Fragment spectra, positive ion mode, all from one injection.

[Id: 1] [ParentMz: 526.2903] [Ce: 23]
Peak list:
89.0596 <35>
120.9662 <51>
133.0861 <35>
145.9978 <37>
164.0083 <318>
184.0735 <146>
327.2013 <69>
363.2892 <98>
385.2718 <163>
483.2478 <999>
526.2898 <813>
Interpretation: Tentative composition C25H46NNaO7P+. Class: Glycerophospholipids. Confidence 0.57. RT = 4.7 min.
Peaks:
- 526.2898: precursor
- 483.2478: C23H41NaO7P+ loss of C2H5N
- 363.2892: C23H39O3+
- 164.0083: C2H8NNaO4P+

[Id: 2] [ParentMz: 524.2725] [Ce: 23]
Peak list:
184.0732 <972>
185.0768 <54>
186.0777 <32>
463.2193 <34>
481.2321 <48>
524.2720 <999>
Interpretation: Candidate ion formulas, none certain: C27H39N3NaO6+ 0.10. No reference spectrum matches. The spectrum may be mixed. RT = 4.7 min

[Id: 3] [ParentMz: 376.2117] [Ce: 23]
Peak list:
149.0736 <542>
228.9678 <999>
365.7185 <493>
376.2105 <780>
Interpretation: Tentative composition C21H30NO5+. A better scan would help confirm this. RT = 4.7 min

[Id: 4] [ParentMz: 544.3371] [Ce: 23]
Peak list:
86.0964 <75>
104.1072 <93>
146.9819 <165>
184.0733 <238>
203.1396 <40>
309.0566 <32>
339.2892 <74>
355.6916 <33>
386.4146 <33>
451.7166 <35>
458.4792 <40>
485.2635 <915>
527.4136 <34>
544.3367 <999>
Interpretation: Likely formula C26H52NO7P ([M+Na]+, ion C26H52NNaO7P+). Class: Glycerophospholipids. Confidence 0.93. RT = 4.7 min.
Peaks:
- 544.3367: precursor
- 485.2635: C23H43NaO7P+ loss of C3H9N
- 339.2892: C21H39O3+
- 146.9819: C2H5NaO4P+
- 104.1072: C5H14NO+
- 86.0964: C5H12N+

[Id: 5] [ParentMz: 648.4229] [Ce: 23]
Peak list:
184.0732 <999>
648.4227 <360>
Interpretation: Likely formula C33H64NO10P ([M+H-H2O]+, ion C33H63NO9P+). Class: Glycerophospholipids. Confidence 0.82. RT = 4.7 min.
Peaks:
- 648.4227: precursor
- 184.0732: C5H15NO4P+

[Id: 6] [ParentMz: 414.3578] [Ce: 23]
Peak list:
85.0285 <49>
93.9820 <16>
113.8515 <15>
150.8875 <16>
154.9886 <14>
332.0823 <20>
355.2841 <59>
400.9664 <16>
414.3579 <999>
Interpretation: Tentative composition C24H48NO4+. Class: Fatty Acyls. Confidence 0.84. RT = 4.7 min.
Peaks:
- 414.3579: precursor
- 355.2841: C21H39O4+ loss of C3H9N
- 85.0285: C4H5O2+

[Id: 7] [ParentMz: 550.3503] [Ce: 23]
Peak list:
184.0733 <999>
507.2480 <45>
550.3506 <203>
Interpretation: Tentative composition C27H53NO8P+. Class: Glycerophospholipids. Confidence 0.87. RT = 4.7 min.
Peaks:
- 550.3506: precursor
- 184.0733: C5H15NO4P+

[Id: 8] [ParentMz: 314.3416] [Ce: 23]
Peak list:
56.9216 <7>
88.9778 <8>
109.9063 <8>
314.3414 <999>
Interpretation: Tentative composition C20H44NO+. RT = 4.7 min

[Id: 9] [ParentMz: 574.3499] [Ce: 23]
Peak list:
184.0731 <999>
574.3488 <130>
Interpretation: Tentative composition C29H53NO8P+. RT = 4.7 min.
Peaks:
- 574.3488: precursor
- 184.0731: C5H15NO4P+

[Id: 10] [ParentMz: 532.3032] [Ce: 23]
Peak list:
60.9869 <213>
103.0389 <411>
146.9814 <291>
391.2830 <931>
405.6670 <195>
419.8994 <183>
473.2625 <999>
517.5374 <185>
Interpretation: Tentative composition C26H47NO8P+. A better scan would help confirm this. RT = 4.7 min

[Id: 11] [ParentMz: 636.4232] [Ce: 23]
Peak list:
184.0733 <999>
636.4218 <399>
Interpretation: Tentative composition C32H63NO9P+. Confidence 0.52. RT = 4.7 min.
Structure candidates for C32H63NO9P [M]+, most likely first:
- CCCCCCCCCCCCCCCC(=O)OCCC(COP(=O)(O)OCC[N+](C)(C)C)OC(=O)CCCCCC=O (0.16)
- other (0.84)
Peaks:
- 636.4218: precursor
- 184.0733: C5H15NO4P+

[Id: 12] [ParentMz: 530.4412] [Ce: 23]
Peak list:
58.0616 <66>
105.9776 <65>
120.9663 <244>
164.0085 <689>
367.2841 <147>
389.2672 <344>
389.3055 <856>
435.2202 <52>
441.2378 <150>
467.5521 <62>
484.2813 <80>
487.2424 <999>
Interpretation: Tentative composition C30H60NO6+. A better scan would help confirm this. Some main peaks are unassigned, so the spectrum may be mixed. The spectrum may be mixed. RT = 4.7 min

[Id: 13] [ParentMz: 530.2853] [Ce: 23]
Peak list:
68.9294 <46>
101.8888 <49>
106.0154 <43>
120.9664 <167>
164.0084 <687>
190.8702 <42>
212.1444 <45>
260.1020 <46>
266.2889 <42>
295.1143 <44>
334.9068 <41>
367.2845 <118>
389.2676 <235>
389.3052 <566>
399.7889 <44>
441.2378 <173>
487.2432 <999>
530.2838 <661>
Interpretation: Likely formula C24H46NO8P ([M+Na]+, ion C24H46NNaO8P+). Class: Glycerophospholipids. Confidence 0.78. The spectrum may be mixed. RT = 4.8 min.
Peaks:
- 530.2838: precursor
- 487.2432: C22H41NaO8P+ loss of C2H5N
- 441.2378: C21H39NaO6P+ loss of C3H7NO2
- 367.2845: C22H39O4+
- 260.1020: C9H20NNaO4P+
- 164.0084: C2H8NNaO4P+

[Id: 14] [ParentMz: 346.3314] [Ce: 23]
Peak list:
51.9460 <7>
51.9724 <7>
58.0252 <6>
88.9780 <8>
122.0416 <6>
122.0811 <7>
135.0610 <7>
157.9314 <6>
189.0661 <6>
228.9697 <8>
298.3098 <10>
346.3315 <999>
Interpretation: Composition C20H44NO3+; not identified further. RT = 4.8 min

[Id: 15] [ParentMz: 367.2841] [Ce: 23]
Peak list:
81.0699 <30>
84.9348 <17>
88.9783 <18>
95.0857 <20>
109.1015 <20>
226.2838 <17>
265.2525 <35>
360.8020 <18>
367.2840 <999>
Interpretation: Tentative composition C22H39O4+. Confidence 0.73. RT = 4.8 min.
Structure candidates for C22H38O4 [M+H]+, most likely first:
- Officinoic acid B, CCCCCCCC(C)=CC(=O)OC(C)CCCCC=C(C)CC(=O)O (0.11)
- O=C(O)C1(CCCCCCCCCCCCC2(C(=O)O)CCC2)CCC1 (0.04)
- other (0.85)
Peaks:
- 367.2840: precursor
- 265.2525: C18H33O+
- 109.1015: C8H13+
- 95.0857: C7H11+
- 81.0699: C6H9+

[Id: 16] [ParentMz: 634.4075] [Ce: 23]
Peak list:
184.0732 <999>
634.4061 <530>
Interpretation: Tentatively the lipid PS 26:0 (C32H62NO10P, [M+H-H2O]+). Confidence 0.58. RT = 4.8 min.
Peaks:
- 634.4061: precursor
- 184.0732: C5H15NO4P+

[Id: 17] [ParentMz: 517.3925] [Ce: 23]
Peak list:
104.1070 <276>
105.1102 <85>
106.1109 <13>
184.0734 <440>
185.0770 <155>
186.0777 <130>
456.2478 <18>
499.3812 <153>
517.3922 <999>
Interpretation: Mass differences fit H2O to 499.3812. No formula scored well. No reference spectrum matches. RT = 4.8 min

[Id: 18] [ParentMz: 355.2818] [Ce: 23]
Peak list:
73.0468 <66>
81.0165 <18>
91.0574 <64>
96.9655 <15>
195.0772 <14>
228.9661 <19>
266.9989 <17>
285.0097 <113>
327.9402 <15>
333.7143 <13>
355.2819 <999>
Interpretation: Reads as siloxane background ion. Confidence 0.95. RT = 4.8 min

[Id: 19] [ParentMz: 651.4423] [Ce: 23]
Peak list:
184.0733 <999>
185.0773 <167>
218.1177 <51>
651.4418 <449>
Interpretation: Composition C33H65NO9P+; not identified further. What was isolated is the M+1 isotope of that ion. Confidence 0.98. RT = 4.8 min

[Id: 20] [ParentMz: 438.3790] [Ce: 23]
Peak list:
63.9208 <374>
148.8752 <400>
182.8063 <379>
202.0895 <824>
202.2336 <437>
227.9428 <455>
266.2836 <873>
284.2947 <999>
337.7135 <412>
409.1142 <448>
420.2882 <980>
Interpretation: Composition C23H52NO6+; not identified further. A better scan would help confirm this. RT = 4.8 min

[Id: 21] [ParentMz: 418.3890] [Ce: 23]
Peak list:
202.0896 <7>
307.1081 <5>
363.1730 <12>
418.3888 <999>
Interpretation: Tentative composition C24H52NO4+. Another ion of the same compound would help confirm this. RT = 4.8 min

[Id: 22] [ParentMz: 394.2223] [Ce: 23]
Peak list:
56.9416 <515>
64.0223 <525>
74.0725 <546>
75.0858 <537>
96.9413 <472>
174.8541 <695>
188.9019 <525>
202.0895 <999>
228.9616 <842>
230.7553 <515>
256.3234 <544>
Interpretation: Tentative composition C21H32NO6+. A better scan would help confirm this. Some main peaks are unassigned, so the spectrum may be mixed. RT = 4.8 min

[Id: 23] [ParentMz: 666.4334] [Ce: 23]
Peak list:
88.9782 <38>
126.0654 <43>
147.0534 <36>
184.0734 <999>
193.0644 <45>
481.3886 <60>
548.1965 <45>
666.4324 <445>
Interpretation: Tentative composition C33H65NO10P+. Class: Glycerophospholipids. Confidence 0.81. RT = 4.8 min.
Peaks:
- 666.4324: precursor
- 481.3886: C29H53O5+
- 193.0644: C14H9O+
- 184.0734: C5H15NO4P+

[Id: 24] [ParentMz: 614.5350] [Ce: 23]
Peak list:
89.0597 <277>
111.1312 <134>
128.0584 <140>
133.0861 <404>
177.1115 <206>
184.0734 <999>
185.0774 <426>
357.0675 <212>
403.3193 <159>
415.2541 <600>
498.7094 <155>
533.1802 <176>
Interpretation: No formula scored well. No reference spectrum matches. RT = 4.9 min

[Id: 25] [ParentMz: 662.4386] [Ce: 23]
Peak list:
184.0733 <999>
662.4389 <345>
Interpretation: Tentatively the lipid PS O-28:2 (C34H64NO9P, [M+H]+). Confidence 0.54. RT = 4.9 min.
Peaks:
- 662.4389: precursor
- 184.0733: C5H15NO4P+

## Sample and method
Species: Homo sapiens
Instrument: Thermo Orbitrap Exploris 240
Strain: HFF-hTERT fibroblasts
Treatment: mock infection
Material: cultured fibroblast cells
Time: 48 hours post infection
Sample: infection status: Uninfected
Study: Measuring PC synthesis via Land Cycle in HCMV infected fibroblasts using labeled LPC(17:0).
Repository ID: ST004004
